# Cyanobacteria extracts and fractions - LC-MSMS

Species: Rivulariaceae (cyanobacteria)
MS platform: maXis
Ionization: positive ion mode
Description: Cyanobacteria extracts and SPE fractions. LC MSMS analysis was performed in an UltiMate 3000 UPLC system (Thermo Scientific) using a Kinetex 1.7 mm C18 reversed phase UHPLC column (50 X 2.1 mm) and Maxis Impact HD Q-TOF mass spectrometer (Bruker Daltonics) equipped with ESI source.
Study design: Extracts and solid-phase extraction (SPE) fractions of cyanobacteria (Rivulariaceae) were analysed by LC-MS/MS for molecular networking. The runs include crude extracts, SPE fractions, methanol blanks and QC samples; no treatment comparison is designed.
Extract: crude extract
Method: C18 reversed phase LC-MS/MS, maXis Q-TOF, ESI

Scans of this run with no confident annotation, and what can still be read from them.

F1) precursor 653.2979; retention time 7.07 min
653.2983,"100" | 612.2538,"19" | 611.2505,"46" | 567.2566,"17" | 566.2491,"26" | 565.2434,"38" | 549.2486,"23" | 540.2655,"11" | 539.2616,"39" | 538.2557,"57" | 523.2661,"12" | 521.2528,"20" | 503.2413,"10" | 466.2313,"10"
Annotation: C37H41N4O7+; most likely C37H40N4O7 as [M+H]+. No structure assigned. Confidence 0.83.
Assigned peaks: 653.2983 C37H41N4O7+ precursor; 611.2505 C34H35N4O7+ (loss of C3H6); 567.2566 C33H35N4O5+ (loss of C4H6O2); 566.2491 C35H36NO6+ (loss of C2H5N3O); 565.2434 C33H33N4O5+ (loss of C4H8O2); 549.2486 C33H33N4O4+; 466.2313 C26H32N3O5+

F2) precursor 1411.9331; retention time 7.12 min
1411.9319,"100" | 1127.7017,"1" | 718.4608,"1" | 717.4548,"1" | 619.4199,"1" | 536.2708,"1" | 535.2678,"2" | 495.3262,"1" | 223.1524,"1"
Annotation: Tentative composition C78H132NaO20+.

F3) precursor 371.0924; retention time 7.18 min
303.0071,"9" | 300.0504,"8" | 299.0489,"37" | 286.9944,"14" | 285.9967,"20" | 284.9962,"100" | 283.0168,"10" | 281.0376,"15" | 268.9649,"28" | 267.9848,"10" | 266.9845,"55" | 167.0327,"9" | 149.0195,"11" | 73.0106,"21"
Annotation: Likely iron adduct ion: FeC14H23N2O6+. This scan alone may not settle the call. Confidence 0.71.

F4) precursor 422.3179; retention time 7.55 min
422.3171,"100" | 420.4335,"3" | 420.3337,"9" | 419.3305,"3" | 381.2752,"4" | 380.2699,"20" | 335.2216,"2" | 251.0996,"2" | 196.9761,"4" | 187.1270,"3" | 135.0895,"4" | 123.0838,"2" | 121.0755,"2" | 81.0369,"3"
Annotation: Tentative composition C27H40N3O+. This scan alone may not settle the call.

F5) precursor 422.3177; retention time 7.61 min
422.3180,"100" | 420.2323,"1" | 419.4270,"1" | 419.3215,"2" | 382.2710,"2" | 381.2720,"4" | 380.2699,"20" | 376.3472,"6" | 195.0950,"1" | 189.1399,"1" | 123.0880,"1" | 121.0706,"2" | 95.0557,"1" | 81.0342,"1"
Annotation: Tentative composition C27H40N3O+. This scan alone may not settle the call. Confidence 0.76.
Assigned peaks: 422.3180 C27H40N3O+ precursor; 380.2699 C24H34N3O+ (loss of C3H6); 189.1399 C12H17N2+; 81.0342 C5H5O+

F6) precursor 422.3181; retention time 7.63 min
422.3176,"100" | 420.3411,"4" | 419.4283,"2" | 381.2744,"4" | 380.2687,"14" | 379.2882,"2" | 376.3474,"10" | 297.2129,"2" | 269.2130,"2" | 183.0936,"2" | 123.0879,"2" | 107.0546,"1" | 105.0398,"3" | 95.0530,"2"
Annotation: Tentative composition C27H40N3O+. This scan alone may not settle the call.

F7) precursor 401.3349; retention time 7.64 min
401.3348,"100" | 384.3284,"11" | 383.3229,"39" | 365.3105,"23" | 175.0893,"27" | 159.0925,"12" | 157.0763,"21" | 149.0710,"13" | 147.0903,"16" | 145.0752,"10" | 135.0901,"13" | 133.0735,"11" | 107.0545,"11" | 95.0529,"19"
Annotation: Precursor loses H2O to 383.3229, 2 H2O to 365.3105. No formula scored well. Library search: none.

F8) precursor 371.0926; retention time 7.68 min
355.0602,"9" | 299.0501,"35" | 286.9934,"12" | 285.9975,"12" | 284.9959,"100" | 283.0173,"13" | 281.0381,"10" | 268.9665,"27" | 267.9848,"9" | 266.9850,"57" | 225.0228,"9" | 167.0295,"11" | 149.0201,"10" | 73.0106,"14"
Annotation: Likely iron adduct ion: FeC14H23N2O6+. This scan alone may not settle the call. Confidence 0.69.

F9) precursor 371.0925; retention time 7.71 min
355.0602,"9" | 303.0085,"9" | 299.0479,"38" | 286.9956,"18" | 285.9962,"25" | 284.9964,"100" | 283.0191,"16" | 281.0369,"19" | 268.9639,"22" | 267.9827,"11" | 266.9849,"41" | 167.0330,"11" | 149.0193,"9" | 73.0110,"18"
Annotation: Likely iron adduct ion: FeC14H23N2O6+. This scan alone may not settle the call. Confidence 0.70.

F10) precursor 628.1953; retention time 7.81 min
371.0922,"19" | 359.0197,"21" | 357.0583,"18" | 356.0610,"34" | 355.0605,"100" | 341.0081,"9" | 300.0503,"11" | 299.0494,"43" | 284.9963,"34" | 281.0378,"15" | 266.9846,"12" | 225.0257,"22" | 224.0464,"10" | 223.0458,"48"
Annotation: Tentative composition C27H34NO16+. Another ion of the same compound would help confirm this. Confidence 0.55.
Assigned peaks: 357.0583 C18H13O8+; 266.9846 C3H7O14+; 223.0458 C7H11O8+

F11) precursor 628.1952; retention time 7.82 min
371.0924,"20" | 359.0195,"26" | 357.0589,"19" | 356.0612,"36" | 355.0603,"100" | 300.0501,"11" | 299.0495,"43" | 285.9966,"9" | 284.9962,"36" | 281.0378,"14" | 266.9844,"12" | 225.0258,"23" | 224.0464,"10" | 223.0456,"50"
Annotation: Tentative composition C27H34NO16+. Another ion of the same compound would help confirm this. Confidence 0.55.
Assigned peaks: 357.0589 C18H13O8+; 266.9844 C3H7O14+; 223.0456 C7H11O8+

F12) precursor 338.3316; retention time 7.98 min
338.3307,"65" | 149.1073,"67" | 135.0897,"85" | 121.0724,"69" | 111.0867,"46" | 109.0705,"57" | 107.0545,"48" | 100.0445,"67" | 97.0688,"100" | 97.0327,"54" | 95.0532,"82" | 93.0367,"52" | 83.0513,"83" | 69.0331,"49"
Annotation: No formula scored well. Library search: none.

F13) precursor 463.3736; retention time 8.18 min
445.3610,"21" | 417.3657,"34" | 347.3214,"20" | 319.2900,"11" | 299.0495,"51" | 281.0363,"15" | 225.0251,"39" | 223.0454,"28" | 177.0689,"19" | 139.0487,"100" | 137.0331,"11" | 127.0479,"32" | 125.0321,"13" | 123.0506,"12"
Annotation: Precursor loses H2O to 445.3610, CH2O2 to 417.3657. No formula scored well. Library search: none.

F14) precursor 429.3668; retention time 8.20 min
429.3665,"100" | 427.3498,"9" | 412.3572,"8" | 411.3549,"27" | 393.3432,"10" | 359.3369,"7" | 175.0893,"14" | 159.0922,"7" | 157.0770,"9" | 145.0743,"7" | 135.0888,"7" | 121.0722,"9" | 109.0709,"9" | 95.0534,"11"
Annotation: Precursor loses H2O to 411.3549, 2 H2O to 393.3432. No formula scored well. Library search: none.

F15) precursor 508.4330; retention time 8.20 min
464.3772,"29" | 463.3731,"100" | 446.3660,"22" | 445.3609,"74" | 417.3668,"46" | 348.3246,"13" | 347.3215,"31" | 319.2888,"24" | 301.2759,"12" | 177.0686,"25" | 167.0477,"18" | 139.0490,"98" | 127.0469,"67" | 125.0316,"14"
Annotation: Precursor loses C2H7N to 463.3731, C3H9NO2 to 417.3668. No formula scored well. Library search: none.

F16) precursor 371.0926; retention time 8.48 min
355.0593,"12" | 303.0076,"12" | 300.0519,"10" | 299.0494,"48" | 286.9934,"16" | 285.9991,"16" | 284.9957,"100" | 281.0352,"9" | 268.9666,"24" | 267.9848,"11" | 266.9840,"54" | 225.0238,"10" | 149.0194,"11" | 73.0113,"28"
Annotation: Ranked ion formulas (unconfirmed): C15H19N2O7S+, score 0.09. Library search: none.

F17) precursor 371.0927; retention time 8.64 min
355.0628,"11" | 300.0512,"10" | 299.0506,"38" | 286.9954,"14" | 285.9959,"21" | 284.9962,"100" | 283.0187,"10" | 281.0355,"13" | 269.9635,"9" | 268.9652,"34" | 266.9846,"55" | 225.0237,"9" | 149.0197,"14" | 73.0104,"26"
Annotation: Likely iron adduct ion: FeC14H23N2O6+. This scan alone may not settle the call. Confidence 0.70.

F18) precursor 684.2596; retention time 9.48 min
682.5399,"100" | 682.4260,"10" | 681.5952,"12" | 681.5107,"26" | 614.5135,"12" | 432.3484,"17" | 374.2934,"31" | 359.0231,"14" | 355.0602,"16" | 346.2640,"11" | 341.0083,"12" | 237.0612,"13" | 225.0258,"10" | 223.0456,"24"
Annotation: Tentative composition C24H46NO21+.

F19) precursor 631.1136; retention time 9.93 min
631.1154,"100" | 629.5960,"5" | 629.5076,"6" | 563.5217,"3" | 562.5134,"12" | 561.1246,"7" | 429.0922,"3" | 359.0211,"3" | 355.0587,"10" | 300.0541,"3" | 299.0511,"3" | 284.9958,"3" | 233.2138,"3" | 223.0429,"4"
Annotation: Likely inorganic or metal-containing ion. This scan alone may not settle the call. Confidence 0.68.

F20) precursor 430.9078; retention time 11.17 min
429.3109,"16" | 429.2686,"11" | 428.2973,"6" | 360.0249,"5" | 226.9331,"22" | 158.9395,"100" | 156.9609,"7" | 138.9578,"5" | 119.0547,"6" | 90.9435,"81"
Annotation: Likely inorganic or metal-containing ion. Confidence 0.80.

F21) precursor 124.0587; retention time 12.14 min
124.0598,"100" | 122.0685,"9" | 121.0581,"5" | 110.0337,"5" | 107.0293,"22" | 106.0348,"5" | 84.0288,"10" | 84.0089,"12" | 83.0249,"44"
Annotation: No formula scored well. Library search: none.

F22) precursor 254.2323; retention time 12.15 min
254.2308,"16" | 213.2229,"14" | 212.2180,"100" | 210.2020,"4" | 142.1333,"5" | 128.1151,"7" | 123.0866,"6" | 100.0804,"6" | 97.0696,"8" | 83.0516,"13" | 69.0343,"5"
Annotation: Precursor loses C2H2O to 212.2180. No formula scored well. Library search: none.

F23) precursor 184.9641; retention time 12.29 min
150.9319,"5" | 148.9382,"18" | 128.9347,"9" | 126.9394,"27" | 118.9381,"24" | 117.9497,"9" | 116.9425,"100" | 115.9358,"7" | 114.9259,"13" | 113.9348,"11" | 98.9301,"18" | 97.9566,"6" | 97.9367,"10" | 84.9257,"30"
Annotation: Likely inorganic or metal-containing ion. Confidence 0.80.

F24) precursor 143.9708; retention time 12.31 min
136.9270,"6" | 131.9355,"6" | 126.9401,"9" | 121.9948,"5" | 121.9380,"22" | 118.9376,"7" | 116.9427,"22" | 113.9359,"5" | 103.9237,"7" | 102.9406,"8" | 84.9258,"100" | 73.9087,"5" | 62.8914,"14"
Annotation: Likely inorganic or metal-containing ion. Confidence 0.80.

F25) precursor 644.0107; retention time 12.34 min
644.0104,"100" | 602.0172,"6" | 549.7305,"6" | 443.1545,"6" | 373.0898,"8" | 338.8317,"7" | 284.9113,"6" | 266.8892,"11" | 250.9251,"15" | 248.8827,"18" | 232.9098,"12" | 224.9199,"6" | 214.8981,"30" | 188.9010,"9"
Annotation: Likely inorganic or metal-containing ion. This scan alone may not settle the call. Confidence 0.78.

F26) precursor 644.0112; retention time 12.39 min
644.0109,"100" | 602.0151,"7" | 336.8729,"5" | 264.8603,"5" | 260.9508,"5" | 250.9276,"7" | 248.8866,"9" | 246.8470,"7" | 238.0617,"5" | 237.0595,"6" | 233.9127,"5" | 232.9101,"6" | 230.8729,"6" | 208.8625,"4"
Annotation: Likely inorganic or metal-containing ion. This scan alone may not settle the call. Confidence 0.78.

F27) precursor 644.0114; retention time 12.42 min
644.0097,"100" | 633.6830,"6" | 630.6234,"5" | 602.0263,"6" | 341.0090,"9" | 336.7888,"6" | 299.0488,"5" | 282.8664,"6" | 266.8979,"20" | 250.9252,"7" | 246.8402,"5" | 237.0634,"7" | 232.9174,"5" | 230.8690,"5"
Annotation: Likely inorganic or metal-containing ion. This scan alone may not settle the call. Confidence 0.78.

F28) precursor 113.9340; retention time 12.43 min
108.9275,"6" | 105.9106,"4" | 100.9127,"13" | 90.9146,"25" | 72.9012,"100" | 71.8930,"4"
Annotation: Likely inorganic or metal-containing ion. Confidence 0.80.
